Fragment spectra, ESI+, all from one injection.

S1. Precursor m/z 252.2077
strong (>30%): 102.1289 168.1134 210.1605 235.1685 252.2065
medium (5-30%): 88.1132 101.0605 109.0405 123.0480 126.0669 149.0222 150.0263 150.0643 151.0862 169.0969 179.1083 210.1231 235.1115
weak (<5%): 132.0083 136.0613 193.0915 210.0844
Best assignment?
Precursor loses C3H6 to 210.1605. Low-mass fragments fit 102.1289 C6H16N+, 88.1132 C5H14N+. Ranked ion formulas (unconfirmed): C14H26N3O+, score 0.10. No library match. Retention 19.7 min.

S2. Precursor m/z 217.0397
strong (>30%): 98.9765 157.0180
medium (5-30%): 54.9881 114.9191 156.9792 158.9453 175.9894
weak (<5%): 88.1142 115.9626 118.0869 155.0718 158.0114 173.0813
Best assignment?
Ranked ion formulas (unconfirmed): C5H15O5P2+, score 0.10. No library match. Retention 18.1 min.

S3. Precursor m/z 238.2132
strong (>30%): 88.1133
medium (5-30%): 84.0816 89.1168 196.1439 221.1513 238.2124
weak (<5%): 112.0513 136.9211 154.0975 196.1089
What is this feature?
Low-mass fragments fit 88.1133 C5H14N+. Formula: undetermined. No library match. Retention 17.9 min.

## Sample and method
Source: Rattus norvegicus
Method: RP LC-QTOF
Material: plasma
Dataset: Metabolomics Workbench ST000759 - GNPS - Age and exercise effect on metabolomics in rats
